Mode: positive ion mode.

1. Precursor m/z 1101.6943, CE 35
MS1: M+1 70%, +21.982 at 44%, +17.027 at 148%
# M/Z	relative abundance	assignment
339.2449	44
485.2986	193
486.3619	87
504.1563	41
607.2189	71
647.3860	293
665.2004	999	C29H29N8O11+
891.4091	66
892.4092	67
970.4598	54
1043.4077	207
1083.5131	322
Best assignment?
Tentatively Aureobasidin A, CCC(C)C1NC(=O)C2CCCN2C(=O)C(Cc2ccccc2)N(C)C(=O)C(Cc2ccccc2)NC(=O)C(C(C)C)N(C)C(=O)C(C(C)CC)OC(=O)C(C(C)(C)O)N(C)C(=O)C(CC(C)C)NC(=O)C(C(C)C)N(C)C1=O or a related isomer (C60H92N8O11, [M+H]+). Class: Peptidomimetics. This scan alone may not settle the call. (p = 0.52). RT 15.6 min.
Ranked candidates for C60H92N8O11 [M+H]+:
- Aureobasidin A, CCC(C)C1NC(=O)C2CCCN2C(=O)C(Cc2ccccc2)N(C)C(=O)C(Cc2ccccc2)NC(=O)C(C(C)C)N(C)C(=O)C(C(C)CC)OC(=O)C(C(C)(C)O)N(C)C(=O)C(CC(C)C)NC(=O)C(C(C)C)N(C)C1=O, p=0.52
- CCC(C)C1OC(=O)C(C(C)(C)O)N(C)C(=O)C(CC(C)C)NC(=O)C(C(C)C)N(C)C(=O)C(CC(C)C)NC(=O)C2CCCN2C(=O)C(Cc2ccccc2)N(C)C(=O)C(Cc2ccccc2)NC(=O)C(C(C)C)N(C)C1=O, p=0.09
- CCC(C)C1NC(=O)C2CCCN2C(=O)C(Cc2ccccc2)N(C)C(=O)C(Cc2ccccc2)NC(=O)C(C(C)C)N(C)C(=O)C(C(C)CC)OC(=O)C(C(O)CC)N(C)C(=O)C(CC(C)C)NC(=O)C(C(C)C)N(C)C1=O, p=0.05
- CCC(C)C1N=C(O)C2CCCN2C(=O)C(C(O)c2ccccc2)N(C)C(=O)C(Cc2ccccc2)N=C(O)C(C(C)C)N(C)C(=O)C(C(C)CC)OC(=O)C(C(C)C)N(C)C(=O)C(CC(C)C)N=C(O)C(C(C)C)N(C)C1=O, p=0.04
- not listed, p=0.30

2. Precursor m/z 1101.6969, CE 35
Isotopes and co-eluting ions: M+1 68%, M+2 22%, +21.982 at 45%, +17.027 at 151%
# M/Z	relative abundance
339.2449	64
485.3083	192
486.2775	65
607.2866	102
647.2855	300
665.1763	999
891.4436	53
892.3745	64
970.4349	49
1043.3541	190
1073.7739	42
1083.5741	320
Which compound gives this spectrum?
Tentative composition C60H93N8O11+. Some main peaks are unassigned, so the spectrum may be mixed. RT 15.5 min.

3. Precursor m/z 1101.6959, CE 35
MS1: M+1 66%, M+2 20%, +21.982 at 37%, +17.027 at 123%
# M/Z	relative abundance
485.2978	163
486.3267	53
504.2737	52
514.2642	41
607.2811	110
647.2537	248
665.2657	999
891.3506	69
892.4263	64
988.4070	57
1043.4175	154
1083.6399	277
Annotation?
Tentatively Aureobasidin A, CCC(C)C1NC(=O)C2CCCN2C(=O)C(Cc2ccccc2)N(C)C(=O)C(Cc2ccccc2)NC(=O)C(C(C)C)N(C)C(=O)C(C(C)CC)OC(=O)C(C(C)(C)O)N(C)C(=O)C(CC(C)C)NC(=O)C(C(C)C)N(C)C1=O or a related isomer (C60H92N8O11, [M+H]+). (p = 0.56). RT 15.4 min.
Ranked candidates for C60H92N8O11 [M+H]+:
- Aureobasidin A, CCC(C)C1NC(=O)C2CCCN2C(=O)C(Cc2ccccc2)N(C)C(=O)C(Cc2ccccc2)NC(=O)C(C(C)C)N(C)C(=O)C(C(C)CC)OC(=O)C(C(C)(C)O)N(C)C(=O)C(CC(C)C)NC(=O)C(C(C)C)N(C)C1=O, p=0.56
- not listed, p=0.44

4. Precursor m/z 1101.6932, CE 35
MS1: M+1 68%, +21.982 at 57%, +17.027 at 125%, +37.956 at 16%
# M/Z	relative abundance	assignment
339.2337	40
391.2590	42
485.3504	168
486.2461	44
504.3499	46
607.3486	90
632.2292	43
647.2390	307
665.2346	999	C30H33N8O10+
891.3729	60
892.3184	76
970.4327	62
988.5588	65
1043.5114	212
1083.6465	236
What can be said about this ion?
Tentatively Aureobasidin A, CCC(C)C1NC(=O)C2CCCN2C(=O)C(Cc2ccccc2)N(C)C(=O)C(Cc2ccccc2)NC(=O)C(C(C)C)N(C)C(=O)C(C(C)CC)OC(=O)C(C(C)(C)O)N(C)C(=O)C(CC(C)C)NC(=O)C(C(C)C)N(C)C1=O or a related isomer (C60H92N8O11, [M+H]+). This scan alone may not settle the call. (p = 0.52). RT 15.3 min.
Ranked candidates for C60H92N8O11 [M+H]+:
- Aureobasidin A, CCC(C)C1NC(=O)C2CCCN2C(=O)C(Cc2ccccc2)N(C)C(=O)C(Cc2ccccc2)NC(=O)C(C(C)C)N(C)C(=O)C(C(C)CC)OC(=O)C(C(C)(C)O)N(C)C(=O)C(CC(C)C)NC(=O)C(C(C)C)N(C)C1=O, p=0.52
- CCC(C)C1OC(=O)C(C(C)(C)O)N(C)C(=O)C(CC(C)C)NC(=O)C(C(C)C)N(C)C(=O)C(CC(C)C)NC(=O)C2CCCN2C(=O)C(Cc2ccccc2)N(C)C(=O)C(Cc2ccccc2)NC(=O)C(C(C)C)N(C)C1=O, p=0.03
- not listed, p=0.45

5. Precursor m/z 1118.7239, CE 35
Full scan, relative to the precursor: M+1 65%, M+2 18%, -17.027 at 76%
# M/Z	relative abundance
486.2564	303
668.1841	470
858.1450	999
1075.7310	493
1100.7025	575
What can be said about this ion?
Tentative composition C60H96N9O11+. Another ion of the same compound would help confirm this. Some main peaks are unassigned, so the spectrum may be mixed. RT 15.4 min.

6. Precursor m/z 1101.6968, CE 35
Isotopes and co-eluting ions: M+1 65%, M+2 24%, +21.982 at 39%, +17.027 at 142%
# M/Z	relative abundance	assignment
339.1791	69
485.2710	192
486.3745	78
504.2325	43
607.3071	98
632.3190	48
647.3304	327
665.2600	999	C32H37N6O10+
891.5100	91	C49H71N4O11+
892.5336	58
970.4825	58
988.3557	42
1043.3630	164
1083.5430	283
Best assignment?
Tentatively Aureobasidin A, CCC(C)C1NC(=O)C2CCCN2C(=O)C(Cc2ccccc2)N(C)C(=O)C(Cc2ccccc2)NC(=O)C(C(C)C)N(C)C(=O)C(C(C)CC)OC(=O)C(C(C)(C)O)N(C)C(=O)C(CC(C)C)NC(=O)C(C(C)C)N(C)C1=O or a related isomer (C60H92N8O11, [M+H]+). Class: Peptidomimetics. This scan alone may not settle the call. (p = 0.53). RT 15.4 min.
Ranked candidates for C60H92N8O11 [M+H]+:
- Aureobasidin A, CCC(C)C1NC(=O)C2CCCN2C(=O)C(Cc2ccccc2)N(C)C(=O)C(Cc2ccccc2)NC(=O)C(C(C)C)N(C)C(=O)C(C(C)CC)OC(=O)C(C(C)(C)O)N(C)C(=O)C(CC(C)C)NC(=O)C(C(C)C)N(C)C1=O, p=0.53
- CCC(C)C1OC(=O)C(C(C)(C)O)N(C)C(=O)C(CC(C)C)NC(=O)C(C(C)C)N(C)C(=O)C(CC(C)C)NC(=O)C2CCCN2C(=O)C(Cc2ccccc2)N(C)C(=O)C(Cc2ccccc2)NC(=O)C(C(C)C)N(C)C1=O, p=0.10
- CCC(C)C1N=C(O)C2CCCN2C(=O)C(C(O)c2ccccc2)N(C)C(=O)C(Cc2ccccc2)N=C(O)C(C(C)C)N(C)C(=O)C(C(C)CC)OC(=O)C(C(C)C)N(C)C(=O)C(CC(C)C)N=C(O)C(C(C)C)N(C)C1=O, p=0.05
- CCC(C)C1NC(=O)C2CCCN2C(=O)C(Cc2ccccc2)N(C)C(=O)C(Cc2ccccc2)NC(=O)C(C(C)C)N(C)C(=O)C(C(C)CC)OC(=O)C(C(O)CC)N(C)C(=O)C(CC(C)C)NC(=O)C(C(C)C)N(C)C1=O, p=0.03
- not listed, p=0.29

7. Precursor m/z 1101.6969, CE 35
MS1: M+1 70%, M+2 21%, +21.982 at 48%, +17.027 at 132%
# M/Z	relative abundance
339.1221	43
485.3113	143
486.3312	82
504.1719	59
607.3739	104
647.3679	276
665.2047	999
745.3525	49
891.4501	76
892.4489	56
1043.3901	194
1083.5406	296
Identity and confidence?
Tentatively Aureobasidin A, CCC(C)C1NC(=O)C2CCCN2C(=O)C(Cc2ccccc2)N(C)C(=O)C(Cc2ccccc2)NC(=O)C(C(C)C)N(C)C(=O)C(C(C)CC)OC(=O)C(C(C)(C)O)N(C)C(=O)C(CC(C)C)NC(=O)C(C(C)C)N(C)C1=O or a related isomer (C60H92N8O11, [M+H]+). (p = 0.56). RT 15.3 min.
Ranked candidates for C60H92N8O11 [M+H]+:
- Aureobasidin A, CCC(C)C1NC(=O)C2CCCN2C(=O)C(Cc2ccccc2)N(C)C(=O)C(Cc2ccccc2)NC(=O)C(C(C)C)N(C)C(=O)C(C(C)CC)OC(=O)C(C(C)(C)O)N(C)C(=O)C(CC(C)C)NC(=O)C(C(C)C)N(C)C1=O, p=0.56
- not listed, p=0.44

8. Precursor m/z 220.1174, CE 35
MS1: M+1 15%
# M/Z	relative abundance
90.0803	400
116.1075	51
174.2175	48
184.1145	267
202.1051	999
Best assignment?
Ion formula C9H18NO5+; adduct and structure open. This scan alone may not settle the call. RT 15.2 min.

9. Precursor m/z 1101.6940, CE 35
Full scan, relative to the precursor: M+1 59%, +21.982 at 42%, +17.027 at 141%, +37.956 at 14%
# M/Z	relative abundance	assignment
339.1193	74
485.3093	180
486.3106	89
504.2735	42
514.2456	45
536.0428	40
598.3817	44
607.3159	55
647.3622	275
665.2821	999	C34H41N4O10+
745.2233	40
891.3954	66
892.4255	62
970.4271	57
1043.4031	191
1083.5778	295
What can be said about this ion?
Tentatively Aureobasidin A, CCC(C)C1NC(=O)C2CCCN2C(=O)C(Cc2ccccc2)N(C)C(=O)C(Cc2ccccc2)NC(=O)C(C(C)C)N(C)C(=O)C(C(C)CC)OC(=O)C(C(C)(C)O)N(C)C(=O)C(CC(C)C)NC(=O)C(C(C)C)N(C)C1=O or a related isomer (C60H92N8O11, [M+H]+). (p = 0.56). RT 15.6 min.
Ranked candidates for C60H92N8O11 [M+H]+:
- Aureobasidin A, CCC(C)C1NC(=O)C2CCCN2C(=O)C(Cc2ccccc2)N(C)C(=O)C(Cc2ccccc2)NC(=O)C(C(C)C)N(C)C(=O)C(C(C)CC)OC(=O)C(C(C)(C)O)N(C)C(=O)C(CC(C)C)NC(=O)C(C(C)C)N(C)C1=O, p=0.56
- not listed, p=0.44

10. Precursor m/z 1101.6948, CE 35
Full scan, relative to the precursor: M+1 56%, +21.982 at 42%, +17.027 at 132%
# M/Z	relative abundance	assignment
339.1011	55
485.2974	178
486.3044	56
607.2542	77
647.3540	269
665.2318	999	C30H33N8O10+
891.4429	78
892.3160	81
970.5082	43
1043.4443	181
1083.6064	262
Annotation?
Tentatively Aureobasidin A, CCC(C)C1NC(=O)C2CCCN2C(=O)C(Cc2ccccc2)N(C)C(=O)C(Cc2ccccc2)NC(=O)C(C(C)C)N(C)C(=O)C(C(C)CC)OC(=O)C(C(C)(C)O)N(C)C(=O)C(CC(C)C)NC(=O)C(C(C)C)N(C)C1=O or a related isomer (C60H92N8O11, [M+H]+). Class: Peptidomimetics. This scan alone may not settle the call. (p = 0.52). RT 15.5 min.
Ranked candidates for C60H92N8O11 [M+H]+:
- Aureobasidin A, CCC(C)C1NC(=O)C2CCCN2C(=O)C(Cc2ccccc2)N(C)C(=O)C(Cc2ccccc2)NC(=O)C(C(C)C)N(C)C(=O)C(C(C)CC)OC(=O)C(C(C)(C)O)N(C)C(=O)C(CC(C)C)NC(=O)C(C(C)C)N(C)C1=O, p=0.52
- CCC(C)C1OC(=O)C(C(C)(C)O)N(C)C(=O)C(CC(C)C)NC(=O)C(C(C)C)N(C)C(=O)C(CC(C)C)NC(=O)C2CCCN2C(=O)C(Cc2ccccc2)N(C)C(=O)C(Cc2ccccc2)NC(=O)C(C(C)C)N(C)C1=O, p=0.09
- CCC(C)C1NC(=O)C2CCCN2C(=O)C(Cc2ccccc2)N(C)C(=O)C(Cc2ccccc2)NC(=O)C(C(C)C)N(C)C(=O)C(C(C)CC)OC(=O)C(C(O)CC)N(C)C(=O)C(CC(C)C)NC(=O)C(C(C)C)N(C)C1=O, p=0.05
- CCC(C)C1N=C(O)C2CCCN2C(=O)C(C(O)c2ccccc2)N(C)C(=O)C(Cc2ccccc2)N=C(O)C(C(C)C)N(C)C(=O)C(C(C)CC)OC(=O)C(C(C)C)N(C)C(=O)C(CC(C)C)N=C(O)C(C(C)C)N(C)C1=O, p=0.04
- not listed, p=0.30

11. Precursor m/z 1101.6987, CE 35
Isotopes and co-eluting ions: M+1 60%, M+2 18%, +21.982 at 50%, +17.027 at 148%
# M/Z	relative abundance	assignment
339.2175	64
391.2920	50
485.3007	198
486.2456	96
504.3454	50
607.1759	113	C28H27N6O10+
647.3211	290
664.8025	61
665.4214	999
891.4020	74
892.4442	86
970.4781	43
988.4524	53
1043.4854	193
1083.5625	325
Identity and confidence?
Tentatively Aureobasidin A, CCC(C)C1NC(=O)C2CCCN2C(=O)C(Cc2ccccc2)N(C)C(=O)C(Cc2ccccc2)NC(=O)C(C(C)C)N(C)C(=O)C(C(C)CC)OC(=O)C(C(C)(C)O)N(C)C(=O)C(CC(C)C)NC(=O)C(C(C)C)N(C)C1=O or a related isomer (C60H92N8O11, [M+H]+). Class: Peptidomimetics. This scan alone may not settle the call. (p = 0.53). RT 15.2 min.
Ranked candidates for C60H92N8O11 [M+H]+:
- Aureobasidin A, CCC(C)C1NC(=O)C2CCCN2C(=O)C(Cc2ccccc2)N(C)C(=O)C(Cc2ccccc2)NC(=O)C(C(C)C)N(C)C(=O)C(C(C)CC)OC(=O)C(C(C)(C)O)N(C)C(=O)C(CC(C)C)NC(=O)C(C(C)C)N(C)C1=O, p=0.53
- CCC(C)C1OC(=O)C(C(C)(C)O)N(C)C(=O)C(CC(C)C)NC(=O)C(C(C)C)N(C)C(=O)C(CC(C)C)NC(=O)C2CCCN2C(=O)C(Cc2ccccc2)N(C)C(=O)C(Cc2ccccc2)NC(=O)C(C(C)C)N(C)C1=O, p=0.10
- CCC(C)C1N=C(O)C2CCCN2C(=O)C(C(O)c2ccccc2)N(C)C(=O)C(Cc2ccccc2)N=C(O)C(C(C)C)N(C)C(=O)C(C(C)CC)OC(=O)C(C(C)C)N(C)C(=O)C(CC(C)C)N=C(O)C(C(C)C)N(C)C1=O, p=0.05
- CCC(C)C1NC(=O)C2CCCN2C(=O)C(Cc2ccccc2)N(C)C(=O)C(Cc2ccccc2)NC(=O)C(C(C)C)N(C)C(=O)C(C(C)CC)OC(=O)C(C(O)CC)N(C)C(=O)C(CC(C)C)NC(=O)C(C(C)C)N(C)C1=O, p=0.03
- not listed, p=0.29

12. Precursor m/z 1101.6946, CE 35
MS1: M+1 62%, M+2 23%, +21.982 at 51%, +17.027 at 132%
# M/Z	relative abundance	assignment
339.1616	53
485.2611	195
486.3325	45
607.3531	98
632.3024	48
647.3012	334
665.2201	999	C31H33N6O11+
891.4020	98
892.4819	53	C46H66N7O11+
970.3378	52
988.4495	45
1043.4564	214
1083.6584	303
What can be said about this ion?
Tentatively Aureobasidin A, CCC(C)C1NC(=O)C2CCCN2C(=O)C(Cc2ccccc2)N(C)C(=O)C(Cc2ccccc2)NC(=O)C(C(C)C)N(C)C(=O)C(C(C)CC)OC(=O)C(C(C)(C)O)N(C)C(=O)C(CC(C)C)NC(=O)C(C(C)C)N(C)C1=O or a related isomer (C60H92N8O11, [M+H]+). This scan alone may not settle the call. (p = 0.52). RT 15.3 min.
Ranked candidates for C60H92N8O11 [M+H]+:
- Aureobasidin A, CCC(C)C1NC(=O)C2CCCN2C(=O)C(Cc2ccccc2)N(C)C(=O)C(Cc2ccccc2)NC(=O)C(C(C)C)N(C)C(=O)C(C(C)CC)OC(=O)C(C(C)(C)O)N(C)C(=O)C(CC(C)C)NC(=O)C(C(C)C)N(C)C1=O, p=0.52
- not listed, p=0.48

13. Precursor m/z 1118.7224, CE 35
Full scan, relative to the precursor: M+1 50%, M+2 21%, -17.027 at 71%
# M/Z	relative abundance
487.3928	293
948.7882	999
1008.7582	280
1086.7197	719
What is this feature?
Tentative composition C60H96N9O11+. Another ion of the same compound would help confirm this. Some main peaks are unassigned, so the spectrum may be mixed. RT 15.5 min.

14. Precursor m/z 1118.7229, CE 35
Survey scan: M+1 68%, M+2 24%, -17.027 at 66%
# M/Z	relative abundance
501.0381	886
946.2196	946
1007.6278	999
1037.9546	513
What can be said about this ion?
Tentative composition C60H96N9O11+. Another ion of the same compound would help confirm this. (p = 0.71). RT 15.5 min.

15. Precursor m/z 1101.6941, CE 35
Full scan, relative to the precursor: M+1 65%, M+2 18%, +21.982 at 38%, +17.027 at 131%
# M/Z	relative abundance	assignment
339.2814	45
485.2487	189
486.2720	83
504.2092	51
607.2801	102
647.3500	317
665.1984	999	C29H29N8O11+
891.3407	53
892.3588	57
970.4086	76
1043.4229	172
1083.5370	339
Annotation?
Tentatively Aureobasidin A, CCC(C)C1NC(=O)C2CCCN2C(=O)C(Cc2ccccc2)N(C)C(=O)C(Cc2ccccc2)NC(=O)C(C(C)C)N(C)C(=O)C(C(C)CC)OC(=O)C(C(C)(C)O)N(C)C(=O)C(CC(C)C)NC(=O)C(C(C)C)N(C)C1=O or a related isomer (C60H92N8O11, [M+H]+). Class: Peptidomimetics. This scan alone may not settle the call. (p = 0.53). RT 15.4 min.
Ranked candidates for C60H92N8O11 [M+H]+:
- Aureobasidin A, CCC(C)C1NC(=O)C2CCCN2C(=O)C(Cc2ccccc2)N(C)C(=O)C(Cc2ccccc2)NC(=O)C(C(C)C)N(C)C(=O)C(C(C)CC)OC(=O)C(C(C)(C)O)N(C)C(=O)C(CC(C)C)NC(=O)C(C(C)C)N(C)C1=O, p=0.53
- CCC(C)C1OC(=O)C(C(C)(C)O)N(C)C(=O)C(CC(C)C)NC(=O)C(C(C)C)N(C)C(=O)C(CC(C)C)NC(=O)C2CCCN2C(=O)C(Cc2ccccc2)N(C)C(=O)C(Cc2ccccc2)NC(=O)C(C(C)C)N(C)C1=O, p=0.10
- CCC(C)C1N=C(O)C2CCCN2C(=O)C(C(O)c2ccccc2)N(C)C(=O)C(Cc2ccccc2)N=C(O)C(C(C)C)N(C)C(=O)C(C(C)CC)OC(=O)C(C(C)C)N(C)C(=O)C(CC(C)C)N=C(O)C(C(C)C)N(C)C1=O, p=0.05
- CCC(C)C1NC(=O)C2CCCN2C(=O)C(Cc2ccccc2)N(C)C(=O)C(Cc2ccccc2)NC(=O)C(C(C)C)N(C)C(=O)C(C(C)CC)OC(=O)C(C(O)CC)N(C)C(=O)C(CC(C)C)NC(=O)C(C(C)C)N(C)C1=O, p=0.03
- not listed, p=0.29

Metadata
Species named by the depositors: Brassica oleracea var. capitata
Acquired on: LTQ-FT (Thermo Fisher Scientific)
This injection: tissue: leaf; cultivar: YR Tenkuu; organism: Brassica oleracea var. capitata
Project: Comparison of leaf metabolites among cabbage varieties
